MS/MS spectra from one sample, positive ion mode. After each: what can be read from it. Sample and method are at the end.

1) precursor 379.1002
70.066 50
86.097 34
91.055 29 C7H7+
121.029 56 C7H5O2+
162.091 26
172.060 26
178.050 71
185.042 592 C6H10NaO5+ loss of C10H10O4
208.097 61
217.047 155 C10H10NaO4+ loss of C6H10O5
233.044 29 C12H9O5+ loss of C4H11NaO4
293.081 27
307.060 61
308.067 77
321.077 32
322.083 67
323.091 33
335.055 38
343.129 52
351.087 155
361.139 36
379.102 999 precursor
Call: Likely formula C16H20O9 ([M+Na]+, ion C16H20NaO9+). Energy setting: 27.5.

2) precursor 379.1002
52.005 13
91.055 34 C7H7+
121.029 27 C7H5O2+
227.054 14 C8H12NaO6+ loss of C8H8O3
271.045 28 C11H11O8+ loss of C5H9NaO
293.101 45
295.063 27
307.063 40
308.070 46
321.078 20
322.085 35
323.093 22
335.110 312 C15H20NaO7+ loss of CO2
351.087 82
360.181 13
379.101 999 precursor
Call: [M+Na]+ of C16H20O9; a weak lead is O=C(O)CC(=O)OCC1OC(OCc2ccccc2)C(O)C(O)C1O or something close to it. Energy setting: 27.5.
Chance of each structure for C16H20O9 [M+Na]+: O=C(O)CC(=O)OCC1OC(OCc2ccccc2)C(O)C(O)C1O 0.50 | none of these 0.50

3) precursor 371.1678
55.055 8 C4H7+
69.034 8 C4H5O+
69.071 10 C5H9+
70.930 8
79.055 8 C6H7+
81.071 25 C6H9+
83.050 7 C5H7O+
83.086 17 C6H11+
85.029 10 C4H5O2+
93.070 10 C7H9+
107.086 9 C8H11+
109.065 10 C7H9O+
109.102 10 C8H13+
121.102 7 C9H13+
123.117 8 C9H15+
149.133 12 C11H17+
167.144 14 C11H19O+
191.143 8 C13H19O+ loss of C3H9NaO7
209.115 29 C10H18NaO3+ loss of C6H10O5
209.154 9 C13H21O2+ loss of C3H7NaO6
299.057 9
371.168 999 precursor
Call: Ion formula probably C16H28NaO8+. Energy setting: 27.5.

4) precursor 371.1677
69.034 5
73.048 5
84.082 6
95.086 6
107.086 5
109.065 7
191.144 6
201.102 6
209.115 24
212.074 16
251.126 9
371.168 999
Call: Precursor loses C6H10O5 to 209.115. Small ions: 109.065 C7H9O+. Formula: undetermined. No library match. Energy setting: 27.5.

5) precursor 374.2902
55.055 466 C4H7+
67.055 999 C5H7+
69.071 296 C5H9+
71.050 854 C4H7O+
79.055 400 C6H7+
81.070 471 C6H9+
91.055 444 C7H7+
93.070 562 C7H9+
95.086 452 C7H11+
97.101 244 C7H13+
107.049 297 C7H7O+
107.086 738 C8H11+
109.102 765 C8H13+
119.086 245 C9H11+
121.066 251 C8H9O+
121.101 231 C9H13+
125.096 346 C8H13O+
173.117 808 C9H17O3+
177.127 266 C12H17O+ loss of C8H23NO4
187.133 782 C10H19O3+ loss of C10H21NO2
241.180 340 C14H25O3+ loss of C6H15NO2
275.201 460 C18H27O2+ loss of C2H13NO3
Call: Likely formula C20H36O5 ([M+NH4]+, ion C20H40NO5+). Energy setting: 27.5.

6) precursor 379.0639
91.055 84 C7H7+
98.976 42
119.050 201 C8H7O+
147.044 529 C9H7O2+
169.026 252 C9H6NaO2+
233.027 999 C6H10NaO8+ loss of C9H6O2
379.064 224 precursor
Call: [M+Na]+ of C15H16O10; best candidate, uncertain: Coumaroyl + C6H9O8, O=C(C=Cc1ccc(O)cc1)OC(C(=O)O)C(O)C(O)C(O)C(=O)O. Energy setting: 27.5.
Chance of each structure for C15H16O10 [M+Na]+: Coumaroyl + C6H9O8, O=C(C=Cc1ccc(O)cc1)OC(C(=O)O)C(O)C(O)C(O)C(=O)O 0.66 | none of these 0.34

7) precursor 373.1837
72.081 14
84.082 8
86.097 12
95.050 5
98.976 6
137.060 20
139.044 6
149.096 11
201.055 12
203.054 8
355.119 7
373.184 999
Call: Small ions: 149.096 C10H13O+, 137.060 C8H9O2+, 86.097 C5H12N+. Formula: undetermined. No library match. Energy setting: 27.5.

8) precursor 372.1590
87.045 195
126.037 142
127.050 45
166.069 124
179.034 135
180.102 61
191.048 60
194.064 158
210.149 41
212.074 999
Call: Candidate ion formulas, none certain: C16H26N3O5S+ (score 0.40, explains 83%). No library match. Energy setting: 27.5.

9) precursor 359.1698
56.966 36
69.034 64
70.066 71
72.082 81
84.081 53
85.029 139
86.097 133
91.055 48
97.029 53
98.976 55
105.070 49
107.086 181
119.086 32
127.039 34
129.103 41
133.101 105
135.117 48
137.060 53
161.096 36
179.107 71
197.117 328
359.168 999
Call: Precursor loses C6H10O5 to 197.117, C6H12O6 to 179.107. Small ions: 137.060 C8H9O2+, 135.117 C10H15+, 133.101 C10H13+, 129.103 C6H13N2O+, 127.039 C6H7O3+, 119.086 C9H11+, 107.086 C8H11+, 105.070 C8H9+, 97.029 C5H5O2+, 91.055 C7H7+. Formula: undetermined. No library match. Energy setting: 27.5.

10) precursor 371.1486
69.034 280 C4H5O+
97.029 289 C5H5O2+
109.029 239 C6H5O2+
135.081 263 C9H11O+
141.070 184 C11H9+
142.078 167 C11H10+•
143.086 200 C11H11+
149.096 185 C10H13O+
153.070 256 C12H9+
156.094 300 C12H12+•
157.101 158 C12H13+
166.078 155 C13H10+•
168.093 188 C13H12+•
171.081 358 C12H11O+
183.117 208 C14H15+ loss of C7H8O6
184.088 225 C13H12O+•
185.096 207 C13H13O+ loss of C8H10O5
199.112 860 C14H15O+ loss of C7H8O5
209.096 227 C15H13O+ loss of C6H10O5
212.085 298
227.107 999 C15H15O2+ loss of C6H8O4
245.118 566 C15H17O3+ loss of C6H6O3
Call: Ion formula probably C21H23O6+. The call may need more than this one scan. Energy setting: 27.5.

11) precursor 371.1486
69.034 280 C4H5O+
97.029 289 C5H5O2+
109.029 239 C6H5O2+
135.081 263 C9H11O+
141.070 184 C11H9+
142.078 167 C11H10+•
143.086 200 C11H11+
149.096 185 C10H13O+
153.070 256 C12H9+
156.094 300 C12H12+•
157.101 158 C12H13+
166.078 155 C13H10+•
168.093 188 C13H12+•
171.081 358 C12H11O+
183.117 208 C14H15+ loss of C7H8O6
184.088 225 C13H12O+•
185.096 207 C13H13O+ loss of C8H10O5
199.112 860 C14H15O+ loss of C7H8O5
209.096 227 C15H13O+ loss of C6H10O5
212.085 298
227.107 999 C15H15O2+ loss of C6H8O4
245.118 566 C15H17O3+ loss of C6H6O3
Call: Ion formula probably C21H23O6+. The call may need more than this one scan. Energy setting: 27.5.

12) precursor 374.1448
85.029 146 C4H5O2+
89.039 48 C7H5+
97.029 52 C5H5O2+
117.034 159 C8H5O+
145.029 449 C9H5O2+
149.060 64 C9H9O2+
177.055 999 C10H9O3+ loss of C6H15NO6
195.065 467 C10H11O4+ loss of C6H13NO5
Call: [M+NH4]+ of C16H20O9; a weak lead is COc1cc(C=CC(=O)O)ccc1OC1OC(CO)C(O)C(O)C1O or something close to it. Likely class: Organooxygen compounds. Energy setting: 27.5.
Chance of each structure for C16H20O9 [M+NH4]+: COc1cc(C=CC(=O)O)ccc1OC1OC(CO)C(O)C(O)C1O 0.61 | Feruloyl Hexoside, COc1cc(C=CC(=O)OC2OC(CO)C(O)C(O)C2O)ccc1O 0.12 | none of these 0.27

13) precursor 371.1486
69.034 280 C4H5O+
97.029 289 C5H5O2+
109.029 239 C6H5O2+
135.081 263 C9H11O+
141.070 184 C11H9+
142.078 167 C11H10+•
143.086 200 C11H11+
149.096 185 C10H13O+
153.070 256 C12H9+
156.094 300 C12H12+•
157.101 158 C12H13+
166.078 155 C13H10+•
168.093 188 C13H12+•
171.081 358 C12H11O+
183.117 208 C14H15+ loss of C7H8O6
184.088 225 C13H12O+•
185.096 207 C13H13O+ loss of C8H10O5
199.112 860 C14H15O+ loss of C7H8O5
209.096 227 C15H13O+ loss of C6H10O5
212.085 298
227.107 999 C15H15O2+ loss of C6H8O4
245.118 566 C15H17O3+ loss of C6H6O3
Call: Ion formula probably C21H23O6+. The call may need more than this one scan. Energy setting: 27.5.

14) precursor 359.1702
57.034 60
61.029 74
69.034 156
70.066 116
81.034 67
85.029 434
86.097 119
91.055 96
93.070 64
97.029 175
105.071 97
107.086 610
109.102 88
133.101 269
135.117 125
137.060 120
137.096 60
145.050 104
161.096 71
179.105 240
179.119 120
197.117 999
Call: Precursor loses C6H10O5 to 197.117. Small ions: 145.050 C6H9O4+, 137.096 C9H13O+, 135.117 C10H15+, 133.101 C10H13+, 109.102 C8H13+, 107.086 C8H11+, 93.070 C7H9+, 91.055 C7H7+. Formula: undetermined. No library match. Energy setting: 27.5.

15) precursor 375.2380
55.019 58 C3H3O+
55.055 112 C4H7+
67.055 71 C5H7+
69.071 128 C5H9+
81.071 186 C6H9+
83.086 69 C6H11+
85.029 134 C4H5O2+
85.065 60 C5H9O+
86.097 56
93.071 208 C7H9+
95.050 57 C6H7O+
95.086 312 C7H11+
99.081 211 C6H11O+
107.086 290 C8H11+
109.102 105 C8H13+
111.081 88 C7H11O+
121.102 481 C9H13+
135.117 119 C10H15+
177.164 999 C13H21+ loss of C6H14O7
195.175 153 C13H23O+ loss of C6H12O6
213.185 306 C13H25O2+ loss of C6H10O5
214.144 172
Call: [M+H]+ of C19H34O7; a weak lead is Tsangane L 3-glucoside, CC1=C(CCC(C)O)C(C)(C)CC(OC2OC(CO)C(O)C(O)C2O)C1 or something close to it. Likely class: Prenol lipids. Energy setting: 27.5.
Chance of each structure for C19H34O7 [M+H]+: Tsangane L 3-glucoside, CC1=C(CCC(C)O)C(C)(C)CC(OC2OC(CO)C(O)C(O)C2O)C1 0.32 | CC1=C(CCC(C)OC2OC(CO)C(O)C(O)C2O)C(C)(C)CC(O)C1 0.12 | none of these 0.56

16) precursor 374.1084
91.055 131 C7H7+
119.019 82
119.050 288 C8H7O+
133.035 44
147.044 999 C9H7O2+
215.004 65 C4H7O10+ loss of C11H13N
Call: [M+NH4]+ of C15H16O10; probably Coumaroyl + C6H9O8, O=C(C=Cc1ccc(O)cc1)OC(C(=O)O)C(O)C(O)C(O)C(=O)O or a near isomer. Energy setting: 27.5.
Chance of each structure for C15H16O10 [M+NH4]+: Coumaroyl + C6H9O8, O=C(C=Cc1ccc(O)cc1)OC(C(=O)O)C(O)C(O)C(O)C(=O)O 0.43 | O=C(C=Cc1ccc(OC(=O)C(O)CO)cc1)OOC(=O)C(O)CO 0.03 | none of these 0.54

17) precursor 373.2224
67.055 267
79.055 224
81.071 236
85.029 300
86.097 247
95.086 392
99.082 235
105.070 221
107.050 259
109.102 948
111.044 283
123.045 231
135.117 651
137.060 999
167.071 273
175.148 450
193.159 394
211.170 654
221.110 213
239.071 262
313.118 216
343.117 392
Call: Precursor loses C6H10O5 to 211.170, C6H12O6 to 193.159. Small ions: 167.071 C9H11O3+, 137.060 C8H9O2+, 135.117 C10H15+, 111.044 C6H7O2+, 109.102 C8H13+, 107.050 C7H7O+, 105.070 C8H9+, 86.097 C5H12N+. Formula: undetermined. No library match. Energy setting: 27.5.

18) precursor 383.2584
79.055 154 C6H7+
81.071 186 C6H9+
91.055 243 C7H7+
93.071 477 C7H9+
95.086 195 C7H11+
105.070 386 C8H9+
107.086 206 C8H11+
109.029 153 C6H5O2+
119.086 257 C9H11+
121.102 225 C9H13+
135.081 450 C9H11O+
145.101 158 C11H13+
151.076 180 C9H11O2+
157.102 152 C12H13+
165.091 209 C10H13O2+
177.018 209
195.029 410
221.154 342 C14H21O2+ loss of C11H14O
231.065 397
249.076 999
267.087 184
383.259 289 precursor
Call: Ion formula C25H35O3+; adduct and structure open. Energy setting: 27.5.
Chance of each structure for C25H34O3 [M+H]+: 5,6-epoxy-3-hydroxy-5,6-dihydro-12'-apo-beta-caroten-12'-al, CC(C=O)=CC=CC=C(C)C=CC=C(C)C=CC12OC1(C)CC(O)CC2(C)C 0.24 | CC(C=O)=CC=CC=C(C)C=CC=C(C)C=C=C1C(C)(C)CC(O)CC1(C)O 0.04 | CC(C=CC=C(C)C=CC1=C(C)C(=O)C(O)CC1(C)C)=CC=CC=C(C)CO (in silico) 0.03 | none of these 0.69

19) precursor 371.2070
69.034 181 C4H5O+
69.071 138 C5H9+
79.055 144 C6H7+
81.071 236 C6H9+
83.050 158 C5H7O+
83.086 199 C6H11+
85.029 289 C4H5O2+
93.070 165 C7H9+
95.050 344 C6H7O+
99.045 135 C5H7O2+
105.071 138 C8H9+
107.086 195 C8H11+
109.065 192 C7H9O+
109.102 232 C8H13+
121.102 286 C9H13+
127.039 135 C6H7O3+
135.081 132 C9H11O+
149.096 999 C10H13O+
191.144 491 C13H19O+ loss of C6H12O6
209.045 442
209.154 216 C13H21O2+ loss of C6H10O5
353.065 147
Call: Ion formula probably C19H31O7+. Energy setting: 27.5.

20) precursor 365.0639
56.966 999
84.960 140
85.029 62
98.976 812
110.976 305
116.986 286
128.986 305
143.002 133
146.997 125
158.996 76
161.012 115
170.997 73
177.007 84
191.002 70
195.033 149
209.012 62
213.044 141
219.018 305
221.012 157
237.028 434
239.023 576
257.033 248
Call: Reads as calcium adduct ion (CaC11H19NO10+). Energy setting: 27.5.

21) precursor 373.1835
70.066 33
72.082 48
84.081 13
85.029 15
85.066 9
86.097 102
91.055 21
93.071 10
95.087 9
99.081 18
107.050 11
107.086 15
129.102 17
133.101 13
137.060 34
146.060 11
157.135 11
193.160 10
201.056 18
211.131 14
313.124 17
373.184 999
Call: Precursor loses C6H10O5 to 211.131. Small ions: 137.060 C8H9O2+, 133.101 C10H13+, 129.102 C6H13N2O+, 91.055 C7H7+, 84.081 C5H10N+. Formula: undetermined. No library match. Energy setting: 27.5.

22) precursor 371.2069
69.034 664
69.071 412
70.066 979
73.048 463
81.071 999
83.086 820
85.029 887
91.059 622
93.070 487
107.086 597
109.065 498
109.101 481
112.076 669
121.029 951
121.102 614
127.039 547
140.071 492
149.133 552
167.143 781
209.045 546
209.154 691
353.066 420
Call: Precursor loses C6H10O5 to 209.154. Small ions: 167.143 C11H19O+, 149.133 C11H17+, 140.071 C7H10NO2+, 127.039 C6H7O3+, 121.102 C9H13+, 112.076 C6H10NO+, 109.101 C8H13+, 109.065 C7H9O+, 107.086 C8H11+, 93.070 C7H9+. Formula: undetermined. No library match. Energy setting: 27.5.

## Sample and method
Study organism: Rhynchosia volubilis
Mass spectrometer: Q Exactive
Study: Reference metabolome of Rhynchosia volubilis, several tissues, redundant spectra removed
